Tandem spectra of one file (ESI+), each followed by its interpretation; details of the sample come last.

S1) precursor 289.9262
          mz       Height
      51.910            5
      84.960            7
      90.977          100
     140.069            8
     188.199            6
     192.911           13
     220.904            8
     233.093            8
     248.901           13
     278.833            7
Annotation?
Likely inorganic or metal-containing ion. Retention time: 0.2 min.

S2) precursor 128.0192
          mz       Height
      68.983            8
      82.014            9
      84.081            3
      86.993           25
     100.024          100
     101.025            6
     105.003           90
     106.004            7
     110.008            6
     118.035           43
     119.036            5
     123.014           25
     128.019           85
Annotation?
Reads as magnesium adduct ion (MgC3H6NO3+). Retention time: 0.2 min.

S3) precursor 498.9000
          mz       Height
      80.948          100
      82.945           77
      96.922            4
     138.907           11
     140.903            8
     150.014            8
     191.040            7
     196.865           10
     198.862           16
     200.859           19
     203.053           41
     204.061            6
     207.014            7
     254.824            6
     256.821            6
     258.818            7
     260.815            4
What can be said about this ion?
Likely inorganic or metal-containing ion. Retention time: 0.3 min.

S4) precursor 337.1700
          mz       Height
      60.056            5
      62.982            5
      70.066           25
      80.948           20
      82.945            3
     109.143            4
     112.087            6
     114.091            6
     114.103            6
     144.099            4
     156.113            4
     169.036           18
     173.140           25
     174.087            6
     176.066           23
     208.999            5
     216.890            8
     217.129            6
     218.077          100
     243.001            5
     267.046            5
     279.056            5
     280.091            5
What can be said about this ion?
Small ions: 174.087 C6H12N3O3+, 173.140 C7H17N4O+, 114.103 C5H12N3+, 114.091 C6H12NO+, 112.087 C5H10N3+, 70.066 C4H8N+. Retention time: 0.3 min.

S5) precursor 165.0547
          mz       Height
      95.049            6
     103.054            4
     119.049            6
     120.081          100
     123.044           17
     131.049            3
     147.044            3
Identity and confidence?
Neutral losses: C2H2O to 123.044. Small ions: 123.044 C7H7O2+, 95.049 C6H7O+. Retention time: 0.4 min.

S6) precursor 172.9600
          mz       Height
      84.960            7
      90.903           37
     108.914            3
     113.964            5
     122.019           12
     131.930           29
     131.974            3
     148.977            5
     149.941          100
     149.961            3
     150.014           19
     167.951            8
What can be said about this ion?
Likely inorganic or metal-containing ion. Retention time: 0.4 min.

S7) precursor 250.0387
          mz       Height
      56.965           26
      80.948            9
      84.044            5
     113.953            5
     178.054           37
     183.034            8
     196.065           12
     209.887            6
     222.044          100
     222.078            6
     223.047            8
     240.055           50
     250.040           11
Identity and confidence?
Reads as calcium adduct ion (CaC10H12NO4+). Retention time: 0.5 min.

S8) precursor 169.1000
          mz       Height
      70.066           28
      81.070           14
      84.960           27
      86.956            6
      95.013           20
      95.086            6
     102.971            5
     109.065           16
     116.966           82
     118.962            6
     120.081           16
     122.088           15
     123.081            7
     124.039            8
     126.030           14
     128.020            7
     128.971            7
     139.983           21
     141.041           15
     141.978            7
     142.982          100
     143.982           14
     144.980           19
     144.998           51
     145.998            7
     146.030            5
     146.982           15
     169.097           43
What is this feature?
Small ions: 95.086 C7H11+, 81.070 C6H9+. Retention time: 0.5 min.

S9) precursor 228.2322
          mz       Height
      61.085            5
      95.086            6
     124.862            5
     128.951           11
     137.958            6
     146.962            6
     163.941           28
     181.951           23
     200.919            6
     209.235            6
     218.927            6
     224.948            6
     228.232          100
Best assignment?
Likely inorganic or metal-containing ion. Retention time: 1.1 min.

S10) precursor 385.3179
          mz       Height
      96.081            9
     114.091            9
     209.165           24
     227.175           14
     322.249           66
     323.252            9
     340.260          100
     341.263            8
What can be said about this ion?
Formula candidates: C20H41N4O3+ (77% of fragment height). If right, neutral C20H40N4O3, [M+H]+. Under C20H41N4O3+: fragments: 340.260 C18H34N3O3+, 322.249 C18H32N3O2+, 227.175 C12H23N2O2+, 209.165 C12H21N2O+, 114.091 C6H12NO+, 96.081 C6H10N+. Neutral losses: C2H7N to 340.260. Retention time: 2.4 min.

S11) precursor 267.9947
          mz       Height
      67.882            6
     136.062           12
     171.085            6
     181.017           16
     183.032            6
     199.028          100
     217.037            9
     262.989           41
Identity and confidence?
Likely metal adduct ion. Retention time: 2.4 min.

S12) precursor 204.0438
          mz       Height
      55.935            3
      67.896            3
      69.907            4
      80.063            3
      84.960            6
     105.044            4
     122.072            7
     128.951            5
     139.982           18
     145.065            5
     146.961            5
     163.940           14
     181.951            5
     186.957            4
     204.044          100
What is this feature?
Likely inorganic or metal-containing ion. Retention time: 2.5 min.

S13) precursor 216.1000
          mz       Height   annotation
      54.007            6
      63.056            5
     140.886            5
     157.026          100 C8H6NaO2+ (C3H9N lost)
     216.100            7 C11H15NNaO2+ (precursor)
Best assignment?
Ion formula probably C11H15NNaO2+. Another ion of the same compound would help confirm this. Retention time: 2.5 min.

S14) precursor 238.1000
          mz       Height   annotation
      89.060            9
     139.031           20 C8H8Cl+ (C5H9NO lost)
     161.152            5
     166.042            6 C9H9ClN+ (C4H8O lost)
     167.050           24 C9H10ClN+•
     231.072            6
     235.907            6
     238.099          100 C13H17ClNO+ (precursor)
Best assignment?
Ion formula probably C13H17ClNO+. Retention time: 2.6 min.
Possible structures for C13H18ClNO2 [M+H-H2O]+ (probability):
  Radafaxine, CC1NC(C)(C)COC1(O)c1cccc(Cl)c1, p=0.30
  hydroxybupropion, CC(NC(C)(C)CO)C(=O)c1cccc(Cl)c1, p=0.11
  something else, p=0.59

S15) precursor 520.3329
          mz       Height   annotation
      87.044            5    C4H7O2+
      89.060          100    C4H9O2+
     122.111            3
     133.086           57   C6H13O3+
     139.879            3
     169.921            3
     177.112           13   C8H17O4+
     216.866            4
     329.828            3
     404.305            4
Best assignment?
[M+NH4]+ of C22H46O12; best candidate, uncertain: undecaethylene glycol, OCCOCCOCCOCCOCCOCCOCCOCCOCCOCCOCCO. Class: Organooxygen compounds. Retention time: 2.7 min.
Possible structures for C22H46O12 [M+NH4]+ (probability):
  undecaethylene glycol, OCCOCCOCCOCCOCCOCCOCCOCCOCCOCCOCCO, p=0.68
  something else, p=0.32

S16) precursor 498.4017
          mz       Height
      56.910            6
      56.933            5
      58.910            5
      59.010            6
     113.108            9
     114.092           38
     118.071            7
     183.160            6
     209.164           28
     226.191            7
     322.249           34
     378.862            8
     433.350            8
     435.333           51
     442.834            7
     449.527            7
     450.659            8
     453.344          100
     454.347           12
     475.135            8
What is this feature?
Formula candidates: C26H52N5O4+ (54% of fragment height). Neutral losses: C2H7N to 453.344. Small ions: 114.092 C6H12NO+, 113.108 C6H13N2+. Retention time: 2.8 min.

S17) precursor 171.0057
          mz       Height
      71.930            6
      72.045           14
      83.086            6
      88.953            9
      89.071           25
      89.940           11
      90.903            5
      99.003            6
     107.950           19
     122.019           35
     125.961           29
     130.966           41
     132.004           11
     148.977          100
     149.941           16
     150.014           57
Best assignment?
Likely inorganic or metal-containing ion. Retention time: 2.8 min.

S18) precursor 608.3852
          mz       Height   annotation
      87.044           11    C4H7O2+
      89.060          100 C4H9O2+ from *CCOCCO
      92.036            7
     133.086           74 C6H13O3+ from *CCOCCOCCO
     139.838            8
     177.112            8 C8H17O4+ from *CCOCCOCCOCCO
     346.372            8
     398.690            7
     588.547            8
Which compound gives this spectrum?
[M+NH4]+ of C26H54O14, probably HO-PEG13-OH, OCCOCCOCCOCCOCCOCCOCCOCCOCCOCCOCCOCCOCCO. Class: Organooxygen compounds. Retention time: 2.9 min.
Possible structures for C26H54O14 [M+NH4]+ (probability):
  HO-PEG13-OH, OCCOCCOCCOCCOCCOCCOCCOCCOCCOCCOCCOCCOCCO, p=0.79
  something else, p=0.21

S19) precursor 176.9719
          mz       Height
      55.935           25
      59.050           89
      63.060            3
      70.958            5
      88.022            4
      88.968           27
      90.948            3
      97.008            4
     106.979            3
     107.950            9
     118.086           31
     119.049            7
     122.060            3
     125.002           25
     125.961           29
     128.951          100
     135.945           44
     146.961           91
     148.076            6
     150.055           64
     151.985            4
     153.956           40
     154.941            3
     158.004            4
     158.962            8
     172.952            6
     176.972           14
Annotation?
Likely inorganic or metal-containing ion. Retention time: 3.0 min.

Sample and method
Organism: Homo sapiens
Mass spectrometer: Q Exactive
Preparation in this study: DDA LC-MS/MS on Q Exactive; plasma (NIST SRM 1950) alone or spiked with PEG or swab extract.
Sample metadata: treatment: unspiked; material: plasma (NIST SRM 1950); method: DDA, Q Exactive
Title: KendrickMassFilter EvaluationDataset PUBLIC
